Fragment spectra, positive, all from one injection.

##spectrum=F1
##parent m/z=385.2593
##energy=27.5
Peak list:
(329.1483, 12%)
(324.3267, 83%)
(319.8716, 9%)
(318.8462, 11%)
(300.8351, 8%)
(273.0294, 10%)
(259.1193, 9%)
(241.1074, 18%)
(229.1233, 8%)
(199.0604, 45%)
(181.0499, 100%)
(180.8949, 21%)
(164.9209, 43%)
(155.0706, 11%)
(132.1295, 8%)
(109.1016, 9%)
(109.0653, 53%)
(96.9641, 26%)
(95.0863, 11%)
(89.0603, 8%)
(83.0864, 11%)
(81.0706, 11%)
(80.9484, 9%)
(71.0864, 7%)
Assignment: Ion formula probably C21H37O6+. The call may need more than this one scan. Confidence 0.61. The spectrum may be mixed. Retention 3.0 min.
Annotated peaks: 71.0864 C5H11+ | 81.0706 C6H9+ | 83.0864 C6H11+ | 95.0863 C7H11+ | 109.0653 C7H9O+ | 109.1016 C8H13+ | 155.0706 C8H11O3+ | 181.0499 C9H9O4+ | 199.0604 C9H11O5+ loss of C12H26O | 241.1074 C12H17O5+ loss of C9H20O | 259.1193 C12H19O6+ loss of C9H18

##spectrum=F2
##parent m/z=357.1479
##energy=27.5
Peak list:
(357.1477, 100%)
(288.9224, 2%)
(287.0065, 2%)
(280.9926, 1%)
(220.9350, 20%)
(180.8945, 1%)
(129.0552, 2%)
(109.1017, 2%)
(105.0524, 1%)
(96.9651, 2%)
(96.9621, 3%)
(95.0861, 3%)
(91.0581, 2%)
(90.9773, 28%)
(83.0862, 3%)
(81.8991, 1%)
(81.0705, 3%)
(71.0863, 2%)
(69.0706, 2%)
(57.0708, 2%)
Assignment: Low-mass fragments fit 129.0552 C6H9O3+, 109.1017 C8H13+, 95.0861 C7H11+, 83.0862 C6H11+, 81.0705 C6H9+, 71.0863 C5H11+, 69.0706 C5H9+. No confident formula. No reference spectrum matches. Retention 6.7 min.

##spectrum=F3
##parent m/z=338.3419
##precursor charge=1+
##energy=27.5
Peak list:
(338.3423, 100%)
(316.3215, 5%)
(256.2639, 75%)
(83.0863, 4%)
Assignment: C22H44NO+; most likely C22H43NO as [M+H]+. No structure assigned. Confidence 0.73. Retention 6.0 min.
Candidates for C22H43NO [M+H]+, with the chance of each: N-cyclohexylhexadecanamide, CCCCCCCCCCCCCCCC(=O)NC1CCCCC1 0.11 | other 0.89
Annotated peaks: 83.0863 C6H11+ | 256.2639 C16H34NO+ loss of C6H10 | 338.3423 precursor

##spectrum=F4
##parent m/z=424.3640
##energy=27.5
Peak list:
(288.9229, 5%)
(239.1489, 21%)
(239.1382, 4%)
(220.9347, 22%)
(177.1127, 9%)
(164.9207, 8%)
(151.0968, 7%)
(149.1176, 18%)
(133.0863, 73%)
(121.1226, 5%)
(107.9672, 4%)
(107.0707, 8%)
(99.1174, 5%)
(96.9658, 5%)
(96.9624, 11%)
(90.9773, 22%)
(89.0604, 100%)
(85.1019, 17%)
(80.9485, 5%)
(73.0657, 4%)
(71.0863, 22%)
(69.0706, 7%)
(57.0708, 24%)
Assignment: Likely Laureth-5, CCCCCCCCCCCCOCCOCCOCCOCCOCCO or a close isomer (C22H46O6, [M+NH4]+). Likely class: Organooxygen compounds. Confidence 0.90. Retention 3.1 min.
Candidates for C22H46O6 [M+NH4]+, with the chance of each: Laureth-5, CCCCCCCCCCCCOCCOCCOCCOCCOCCO 0.34 | CCCCCC(C)CCCCCOCCOCCOCCOCCOCCO 0.07 | CCCCCCCCC(C)CCOCCOCCOCCOCCOCCO 0.06 | CCCCCCC(C)CCCCOCCOCCOCCOCCOCCO 0.03 | other 0.50
Annotated peaks: 57.0708 C4H9+ | 69.0706 C5H9+ | 71.0863 C5H11+ | 73.0657 C4H9O+ | 85.1019 C6H13+ | 99.1174 C7H15+ | 107.0707 C4H11O3+ | 151.0968 C6H15O4+

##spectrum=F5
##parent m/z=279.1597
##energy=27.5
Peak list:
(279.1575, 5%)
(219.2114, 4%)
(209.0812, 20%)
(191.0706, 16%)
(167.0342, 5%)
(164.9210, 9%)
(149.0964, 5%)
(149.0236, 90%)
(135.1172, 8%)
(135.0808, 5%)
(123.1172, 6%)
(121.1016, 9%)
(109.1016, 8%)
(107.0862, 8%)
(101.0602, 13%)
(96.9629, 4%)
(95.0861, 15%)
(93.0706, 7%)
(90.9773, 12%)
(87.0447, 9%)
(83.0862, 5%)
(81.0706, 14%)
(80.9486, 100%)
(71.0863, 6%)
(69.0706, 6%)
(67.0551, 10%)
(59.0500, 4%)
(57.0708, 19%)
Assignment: C16H23O4+; most likely C16H22O4 as [M+H]+. No structure assigned. Likely class: Benzene and substituted derivatives. Confidence 0.92. The spectrum may be mixed. Retention 3.9 min.
Candidates for C16H22O4 [M+H]+, with the chance of each: 2-O-pentan-2-yl 1-O-propyl benzene-1,2-dicarboxylate, CCCOC(=O)c1ccccc1C(=O)OC(C)CCC 0.05 | Dibutyl phthalate, CCCCOC(=O)c1ccccc1C(=O)OCCCC 0.04 | Diisobutyl phthalate, CC(C)COC(=O)c1ccccc1C(=O)OCC(C)C 0.03 | other 0.88
Annotated peaks: 57.0708 C4H9+ | 59.0500 C3H7O+ | 67.0551 C5H7+ | 69.0706 C5H9+ | 71.0863 C5H11+ | 81.0706 C6H9+ loss of C10H14O4 | 83.0862 C6H11+ loss of C10H12O4 | 87.0447 C4H7O2+ loss of C12H16O2 | 93.0706 C7H9+ loss of C9H14O4 | 95.0861 C7H11+ loss of C9H12O4 | 101.0602 C5H9O2+ loss of C11H14O2 | 107.0862 C8H11+ loss of C8H12O4 | 109.1016 C8H13+ loss of C8H10O4 | 135.0808 C9H11O+ loss of C7H12O3 | 149.0236 C8H5O3+ loss of C8H18O | 149.0964 C10H13O+ loss of C6H10O3 | 167.0342 C8H7O4+ loss of C8H16 | 191.0706 C11H11O3+ loss of C5H12O | 209.0812 C11H13O4+ loss of C5H10 | 279.1575 precursor

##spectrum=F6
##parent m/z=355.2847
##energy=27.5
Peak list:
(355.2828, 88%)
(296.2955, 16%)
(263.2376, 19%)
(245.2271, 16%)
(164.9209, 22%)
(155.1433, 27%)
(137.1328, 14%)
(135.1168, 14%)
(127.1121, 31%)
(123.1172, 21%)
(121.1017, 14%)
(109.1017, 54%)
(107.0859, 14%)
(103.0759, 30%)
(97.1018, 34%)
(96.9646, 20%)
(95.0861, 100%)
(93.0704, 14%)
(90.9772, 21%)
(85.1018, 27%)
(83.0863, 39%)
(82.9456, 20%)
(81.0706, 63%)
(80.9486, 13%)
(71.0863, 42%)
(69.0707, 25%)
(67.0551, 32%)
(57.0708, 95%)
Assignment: Low-mass fragments fit 127.1121 C8H15O+, 109.1017 C8H13+, 107.0859 C8H11+, 103.0759 C5H11O2+, 97.1018 C7H13+, 95.0861 C7H11+, 93.0704 C7H9+, 85.1018 C6H13+, 83.0863 C6H11+, 81.0706 C6H9+, 71.0863 C5H11+, 69.0707 C5H9+, 67.0551 C5H7+. No confident formula. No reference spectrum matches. Retention 3.7 min.

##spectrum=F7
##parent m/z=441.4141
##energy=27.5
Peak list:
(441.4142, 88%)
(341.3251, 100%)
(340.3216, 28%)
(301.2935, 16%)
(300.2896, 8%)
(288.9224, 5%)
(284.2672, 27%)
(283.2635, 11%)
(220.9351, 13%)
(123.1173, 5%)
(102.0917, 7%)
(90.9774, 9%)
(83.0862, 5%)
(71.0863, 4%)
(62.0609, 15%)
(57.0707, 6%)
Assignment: The ion is C27H54NO3+. What was isolated is the M+1 isotope of that ion. Retention 3.6 min.

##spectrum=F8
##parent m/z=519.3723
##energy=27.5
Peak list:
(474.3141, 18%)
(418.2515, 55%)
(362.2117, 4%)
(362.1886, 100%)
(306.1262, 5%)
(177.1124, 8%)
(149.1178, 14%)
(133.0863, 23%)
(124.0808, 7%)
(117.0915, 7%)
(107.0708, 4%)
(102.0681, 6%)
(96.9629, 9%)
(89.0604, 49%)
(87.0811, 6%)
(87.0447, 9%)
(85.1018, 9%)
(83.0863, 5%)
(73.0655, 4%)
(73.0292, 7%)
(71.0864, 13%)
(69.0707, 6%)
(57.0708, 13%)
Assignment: Low-mass fragments fit 133.0863 C6H13O3+, 117.0915 C6H13O2+, 89.0604 C4H9O2+, 87.0811 C5H11O+, 87.0447 C4H7O2+, 85.1018 C6H13+, 83.0863 C6H11+, 73.0292 C3H5O2+, 71.0864 C5H11+, 69.0707 C5H9+. Often a marker: 133.0863 (polyethylene glycol unit), 89.0604 (polyethylene glycol unit); isomers are possible. No confident formula. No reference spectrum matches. Retention 5.0 min.

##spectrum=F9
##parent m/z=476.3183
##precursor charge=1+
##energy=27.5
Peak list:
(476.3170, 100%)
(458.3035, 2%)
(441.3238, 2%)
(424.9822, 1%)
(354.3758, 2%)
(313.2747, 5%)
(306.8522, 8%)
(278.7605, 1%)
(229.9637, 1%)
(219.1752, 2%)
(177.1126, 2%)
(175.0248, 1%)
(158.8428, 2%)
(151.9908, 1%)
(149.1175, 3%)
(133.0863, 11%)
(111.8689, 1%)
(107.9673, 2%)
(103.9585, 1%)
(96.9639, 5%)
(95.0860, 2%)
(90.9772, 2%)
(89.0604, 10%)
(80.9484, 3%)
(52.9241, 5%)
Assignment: Low-mass fragments fit 133.0863 C6H13O3+, 95.0860 C7H11+, 89.0604 C4H9O2+. Often a marker: 133.0863 (polyethylene glycol unit), 89.0604 (polyethylene glycol unit); isomers are possible. No confident formula. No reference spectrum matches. Retention 3.8 min.

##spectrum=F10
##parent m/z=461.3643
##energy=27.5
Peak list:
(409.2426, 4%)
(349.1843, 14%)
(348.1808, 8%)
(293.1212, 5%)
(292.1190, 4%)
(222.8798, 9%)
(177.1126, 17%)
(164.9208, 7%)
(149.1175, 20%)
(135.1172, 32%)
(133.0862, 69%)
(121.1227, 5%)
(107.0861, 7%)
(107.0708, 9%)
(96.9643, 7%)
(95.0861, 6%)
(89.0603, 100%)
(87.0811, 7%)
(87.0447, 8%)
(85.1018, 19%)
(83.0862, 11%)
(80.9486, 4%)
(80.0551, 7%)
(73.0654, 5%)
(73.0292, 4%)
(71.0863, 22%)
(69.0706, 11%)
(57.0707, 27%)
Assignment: Low-mass fragments fit 133.0862 C6H13O3+, 107.0861 C8H11+, 107.0708 C4H11O3+, 95.0861 C7H11+, 89.0603 C4H9O2+, 87.0811 C5H11O+, 87.0447 C4H7O2+, 85.1018 C6H13+, 83.0862 C6H11+, 71.0863 C5H11+, 69.0706 C5H9+, 57.0707 C4H9+. Often a marker: 133.0862 (polyethylene glycol unit), 89.0603 (polyethylene glycol unit); isomers are possible. No confident formula. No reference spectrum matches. Retention 5.5 min.

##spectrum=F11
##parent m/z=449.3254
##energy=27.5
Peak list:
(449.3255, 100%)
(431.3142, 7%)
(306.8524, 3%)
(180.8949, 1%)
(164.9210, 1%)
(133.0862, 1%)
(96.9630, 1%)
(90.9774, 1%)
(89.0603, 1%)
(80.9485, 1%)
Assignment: Low-mass fragments fit 133.0862 C6H13O3+, 89.0603 C4H9O2+. No confident formula. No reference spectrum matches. Retention 5.2 min.

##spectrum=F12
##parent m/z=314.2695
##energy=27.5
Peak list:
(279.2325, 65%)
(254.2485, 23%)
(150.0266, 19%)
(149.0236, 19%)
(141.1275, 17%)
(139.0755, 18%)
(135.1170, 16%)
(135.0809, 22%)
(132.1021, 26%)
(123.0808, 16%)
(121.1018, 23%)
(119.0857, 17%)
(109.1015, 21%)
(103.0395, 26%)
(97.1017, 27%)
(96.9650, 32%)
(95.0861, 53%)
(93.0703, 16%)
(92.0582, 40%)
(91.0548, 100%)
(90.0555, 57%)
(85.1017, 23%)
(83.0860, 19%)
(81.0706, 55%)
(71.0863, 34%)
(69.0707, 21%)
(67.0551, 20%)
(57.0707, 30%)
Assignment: Ion formula probably C18H36NO3+. Confidence 0.89. The spectrum may be mixed. Retention 3.2 min.
Annotated peaks: 57.0707 C4H9+ | 67.0551 C5H7+ | 69.0707 C5H9+ | 71.0863 C5H11+ | 81.0706 C6H9+ | 83.0860 C6H11+ | 85.1017 C6H13+ | 90.0555 C3H8NO2+ | 91.0548 C7H7+ | 93.0703 C7H9+ | 95.0861 C7H11+ | 97.1017 C7H13+ | 103.0395 C4H7O3+ | 109.1015 C8H13+ | 119.0857 C9H11+ loss of C9H25NO3 | 123.0808 C8H11O+ loss of C10H25NO2 | 132.1021 C6H14NO2+ loss of C12H22O | 135.0809 C9H11O+ loss of C9H25NO2 | 139.0755 C8H11O2+ loss of C10H25NO | 141.1275 C9H17O+ loss of C9H19NO2 | 254.2485 C16H32NO+ loss of C2H4O2 | 279.2325 C18H31O2+ loss of H2O + NH3

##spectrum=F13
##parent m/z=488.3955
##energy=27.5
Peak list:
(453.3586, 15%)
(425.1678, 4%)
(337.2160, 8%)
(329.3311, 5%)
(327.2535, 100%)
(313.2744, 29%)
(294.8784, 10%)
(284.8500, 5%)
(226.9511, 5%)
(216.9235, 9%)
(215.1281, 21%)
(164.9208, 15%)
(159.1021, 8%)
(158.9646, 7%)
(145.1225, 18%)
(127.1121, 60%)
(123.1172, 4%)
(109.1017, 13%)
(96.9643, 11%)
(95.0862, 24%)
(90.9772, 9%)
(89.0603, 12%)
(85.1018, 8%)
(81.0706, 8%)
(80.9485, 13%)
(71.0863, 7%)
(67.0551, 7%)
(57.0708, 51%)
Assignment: Ion formula probably C27H54NO6+. Retention 4.7 min.
Annotated peaks: 57.0708 C4H9+ | 67.0551 C5H7+ | 71.0863 C5H11+ | 81.0706 C6H9+ | 85.1018 C6H13+ | 95.0862 C7H11+ | 109.1017 C8H13+ | 127.1121 C8H15O+ | 145.1225 C8H17O2+ | 159.1021 C8H15O3+ | 215.1281 C11H19O4+ | 313.2744 C19H37O3+ loss of C8H17NO3 | 327.2535 C19H35O4+ loss of C8H19NO2 | 453.3586 C27H49O5+ loss of H2O + NH3

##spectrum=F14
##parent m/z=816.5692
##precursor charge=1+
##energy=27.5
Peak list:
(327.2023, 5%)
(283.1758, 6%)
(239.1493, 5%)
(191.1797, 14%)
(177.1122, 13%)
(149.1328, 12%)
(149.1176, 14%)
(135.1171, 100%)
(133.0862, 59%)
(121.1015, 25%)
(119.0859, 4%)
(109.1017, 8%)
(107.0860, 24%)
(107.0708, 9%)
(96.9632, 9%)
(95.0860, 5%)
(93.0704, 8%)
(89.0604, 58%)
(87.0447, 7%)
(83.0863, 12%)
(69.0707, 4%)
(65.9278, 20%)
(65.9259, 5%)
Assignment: Ion formula probably C40H82NO15+. The call may need more than this one scan. Confidence 0.83. Retention 2.7 min.
Candidates for C40H78O15 [M+NH4]+, with the chance of each: CCCCCCCC(=O)OCCOCCOCCOCCOCCOCCOCCOCCOCCOCCOCCOCCOC(=O)CCCCCCC 0.31 | CCCCCCCCCC(=O)OCCOCCOCCOCCOCCOCCOCCOCCOCCOCCOCCOCCOC(=O)CCCCC 0.08 | CCCCC(CC)C(=O)OCCOCCOCCOCCOCCOCCOCCOCCOCCOCCOCCOCCOC(=O)C(CC)CCCC 0.08 | CCCCCCCC(=O)OCCOCCOCCOCCOCCOCCOCCOCCOCCOCCOCCOCCOC(=O)C(CC)CCCC 0.06 | other 0.47
Annotated peaks: 69.0707 C5H9+ | 83.0863 C6H11+ | 87.0447 C4H7O2+ | 89.0604 C4H9O2+ | 93.0704 C7H9+ | 95.0860 C7H11+ | 107.0708 C4H11O3+ | 107.0860 C8H11+ | 109.1017 C8H13+ | 119.0859 C9H11+ | 133.0862 C6H13O3+ | 177.1122 C8H17O4+ | 191.1797 C14H23+ | 239.1493 C10H23O6+ | 283.1758 C12H27O7+ | 327.2023 C14H31O8+

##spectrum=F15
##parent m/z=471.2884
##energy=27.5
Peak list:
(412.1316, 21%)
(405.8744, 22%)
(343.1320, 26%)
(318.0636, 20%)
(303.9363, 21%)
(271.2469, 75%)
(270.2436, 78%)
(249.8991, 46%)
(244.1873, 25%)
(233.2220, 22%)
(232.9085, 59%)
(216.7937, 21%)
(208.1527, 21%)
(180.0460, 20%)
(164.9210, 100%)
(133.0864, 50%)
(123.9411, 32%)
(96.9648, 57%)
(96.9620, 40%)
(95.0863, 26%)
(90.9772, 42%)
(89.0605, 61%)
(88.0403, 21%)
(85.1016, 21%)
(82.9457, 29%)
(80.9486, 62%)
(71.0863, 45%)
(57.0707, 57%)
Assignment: Ion formula probably C27H44KO4+. This ion alone may not settle the call. Some main peaks are unassigned, so the spectrum may be mixed. Retention 6.9 min.

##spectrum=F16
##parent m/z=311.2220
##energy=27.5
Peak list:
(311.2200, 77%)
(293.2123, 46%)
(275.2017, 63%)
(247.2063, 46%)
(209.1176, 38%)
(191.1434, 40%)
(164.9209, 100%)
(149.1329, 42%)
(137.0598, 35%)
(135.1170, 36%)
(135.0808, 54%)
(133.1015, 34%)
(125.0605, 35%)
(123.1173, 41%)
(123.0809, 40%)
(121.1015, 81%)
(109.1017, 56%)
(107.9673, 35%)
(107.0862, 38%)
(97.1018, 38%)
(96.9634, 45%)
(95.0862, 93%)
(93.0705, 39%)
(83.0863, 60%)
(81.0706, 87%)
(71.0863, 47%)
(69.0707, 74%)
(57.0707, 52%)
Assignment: Mass differences fit H2O to 293.2123, 2 H2O to 275.2017, CH2O2 + H2O to 247.2063. Low-mass fragments fit 135.0808 C9H11O+, 133.1015 C10H13+, 125.0605 C7H9O2+, 123.0809 C8H11O+, 109.1017 C8H13+, 107.0862 C8H11+, 97.1018 C7H13+, 95.0862 C7H11+, 93.0705 C7H9+, 83.0863 C6H11+, 81.0706 C6H9+, 71.0863 C5H11+, 69.0707 C5H9+, 57.0707 C4H9+. No confident formula. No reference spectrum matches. Retention 2.5 min.

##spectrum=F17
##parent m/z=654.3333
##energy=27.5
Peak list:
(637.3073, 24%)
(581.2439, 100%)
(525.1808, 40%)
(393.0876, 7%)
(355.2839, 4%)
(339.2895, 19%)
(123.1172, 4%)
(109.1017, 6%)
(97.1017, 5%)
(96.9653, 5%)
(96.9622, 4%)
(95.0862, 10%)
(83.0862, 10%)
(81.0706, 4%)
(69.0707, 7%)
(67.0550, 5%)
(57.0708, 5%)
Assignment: Ion formula probably C33H54NO8P2+. The call may need more than this one scan. Confidence 0.69. Retention 7.1 min.
Candidates for C33H50O8P2 [M+NH4]+, with the chance of each: CC(C)(C)c1ccc(OP2(=O)OCC3(CO2)COP(=O)(Oc2ccc(C(C)(C)C)cc2C(C)(C)C)OC3)c(C(C)(C)C)c1 0.34 | other 0.66
Annotated peaks: 57.0708 C4H9+ | 67.0550 C5H7+ | 69.0707 C5H9+ | 81.0706 C6H9+ | 83.0862 C6H11+ | 95.0862 C7H11+ | 97.1017 C7H13+ | 109.1017 C8H13+ | 393.0876 C15H23O8P2+ | 525.1808 C25H35O8P2+ loss of C8H19N | 581.2439 C29H43O8P2+ loss of C4H11N | 637.3073 C33H51O8P2+ loss of NH3

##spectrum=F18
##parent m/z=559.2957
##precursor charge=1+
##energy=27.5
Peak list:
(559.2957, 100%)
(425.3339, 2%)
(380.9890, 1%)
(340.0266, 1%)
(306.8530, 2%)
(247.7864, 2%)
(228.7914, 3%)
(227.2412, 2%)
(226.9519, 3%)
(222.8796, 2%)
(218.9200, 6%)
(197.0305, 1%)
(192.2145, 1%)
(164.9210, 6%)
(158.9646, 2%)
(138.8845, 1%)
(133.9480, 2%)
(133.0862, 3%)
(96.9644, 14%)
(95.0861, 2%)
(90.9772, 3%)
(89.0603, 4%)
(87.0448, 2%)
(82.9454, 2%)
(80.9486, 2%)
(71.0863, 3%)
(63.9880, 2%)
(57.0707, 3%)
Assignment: Ion formula probably C33H45NaO4P+. This ion alone may not settle the call. Retention 7.4 min.

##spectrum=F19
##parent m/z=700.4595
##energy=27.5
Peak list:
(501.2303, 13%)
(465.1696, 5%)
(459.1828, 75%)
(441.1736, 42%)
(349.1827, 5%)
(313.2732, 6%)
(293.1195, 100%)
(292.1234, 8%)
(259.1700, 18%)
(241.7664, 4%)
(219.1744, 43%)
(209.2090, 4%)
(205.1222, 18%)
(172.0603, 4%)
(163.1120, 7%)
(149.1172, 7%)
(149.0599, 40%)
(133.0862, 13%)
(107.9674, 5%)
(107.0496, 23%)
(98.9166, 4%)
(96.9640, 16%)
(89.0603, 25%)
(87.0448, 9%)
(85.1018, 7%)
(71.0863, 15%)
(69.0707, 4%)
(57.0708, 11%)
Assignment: Low-mass fragments fit 133.0862 C6H13O3+, 107.0496 C7H7O+, 89.0603 C4H9O2+, 87.0448 C4H7O2+, 85.1018 C6H13+, 71.0863 C5H11+, 57.0708 C4H9+. Often a marker: 89.0603 (polyethylene glycol unit); isomers are possible. No confident formula. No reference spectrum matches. Retention 3.5 min.

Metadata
Source: Homo sapiens
MS platform: Thermo Q Exactive Orbitrap
Sample metadata: extract: hexane phase (neutral lipids); clinical group: healthy; material: adipose tissue; chromatography: Reversed phase; Thermo Accucore C18 (150 x 2.1mm,2.6um); extraction phase: HEX; sample source: Abdominal WAT
Dataset: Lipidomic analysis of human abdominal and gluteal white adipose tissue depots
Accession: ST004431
